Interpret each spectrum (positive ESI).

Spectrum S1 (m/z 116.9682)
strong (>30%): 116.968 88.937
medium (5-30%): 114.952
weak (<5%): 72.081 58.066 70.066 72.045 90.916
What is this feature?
Likely inorganic or metal-containing ion. Observed at 4.2 min.

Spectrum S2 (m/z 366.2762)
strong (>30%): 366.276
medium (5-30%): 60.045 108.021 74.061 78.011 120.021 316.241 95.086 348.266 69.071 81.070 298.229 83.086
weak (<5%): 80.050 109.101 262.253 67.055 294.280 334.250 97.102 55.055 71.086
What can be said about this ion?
Ion formula probably C19H41ClNO3+. Observed at 4.2 min.
Peak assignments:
- 55.055: C4H7+
- 60.045: C2H6NO+
- 67.055: C5H7+
- 69.071: C5H9+
- 71.086: C5H11+
- 74.061: C3H8NO+
- 78.011: C2H5ClN+
- 80.050: C5H6N+
- 81.070: C6H9+
- 83.086: C6H11+
- 95.086: C7H11+
- 97.102: C7H13+
- 108.021: C3H7ClNO+
- 109.101: C8H13+
- 120.021: C4H7ClNO+
- 262.253: C18H32N+ (loss of CH9ClO3)
- 294.280: C19H36NO+ (loss of H5ClO2)
- 316.241: C18H35ClNO+ (loss of CH6O2)
- 366.276: precursor

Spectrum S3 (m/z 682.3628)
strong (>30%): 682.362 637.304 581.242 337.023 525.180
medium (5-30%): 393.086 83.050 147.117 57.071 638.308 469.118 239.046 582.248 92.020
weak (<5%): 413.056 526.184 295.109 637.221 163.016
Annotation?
By mass alone: 147.117 C11H15+, 83.050 C5H7O+. Observed at 4.2 min.

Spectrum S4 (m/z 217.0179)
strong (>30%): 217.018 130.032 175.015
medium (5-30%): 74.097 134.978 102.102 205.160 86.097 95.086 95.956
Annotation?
No annotation. Observed at 4.2 min.

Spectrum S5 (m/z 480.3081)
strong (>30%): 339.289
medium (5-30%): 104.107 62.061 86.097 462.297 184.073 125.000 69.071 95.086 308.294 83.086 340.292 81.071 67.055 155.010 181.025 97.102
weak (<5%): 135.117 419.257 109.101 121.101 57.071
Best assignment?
The ion is C23H47NO7P+. Observed at 4.2 min.

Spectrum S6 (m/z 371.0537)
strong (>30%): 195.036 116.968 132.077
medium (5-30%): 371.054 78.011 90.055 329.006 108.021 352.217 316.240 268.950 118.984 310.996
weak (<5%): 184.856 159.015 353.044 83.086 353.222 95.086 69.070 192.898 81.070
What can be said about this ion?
Likely metal adduct ion. This scan alone may not settle the call. Observed at 4.2 min.

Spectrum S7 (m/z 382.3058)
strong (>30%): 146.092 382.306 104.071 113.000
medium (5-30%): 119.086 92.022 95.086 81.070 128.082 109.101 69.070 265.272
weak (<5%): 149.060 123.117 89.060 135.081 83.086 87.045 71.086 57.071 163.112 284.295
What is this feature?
By mass alone: 146.092 C5H12N3O2+, 128.082 C5H10N3O+, 119.086 C9H11+, 109.101 C8H13+, 104.071 C4H10NO2+, 95.086 C7H11+, 81.070 C6H9+, 69.070 C5H9+. Observed at 4.2 min.

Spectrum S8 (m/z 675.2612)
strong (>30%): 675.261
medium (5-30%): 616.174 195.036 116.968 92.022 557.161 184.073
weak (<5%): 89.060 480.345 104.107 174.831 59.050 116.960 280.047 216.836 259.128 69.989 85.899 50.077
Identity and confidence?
Ion formula probably C33H50KO8P2+. Another ion of the same compound would help confirm this. Observed at 4.2 min.

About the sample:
Organism: Homo sapiens
MS platform: Q-Exactive MS
Study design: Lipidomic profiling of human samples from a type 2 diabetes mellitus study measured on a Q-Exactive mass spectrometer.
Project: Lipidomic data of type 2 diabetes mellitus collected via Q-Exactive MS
Tags: metabolomics
Accession: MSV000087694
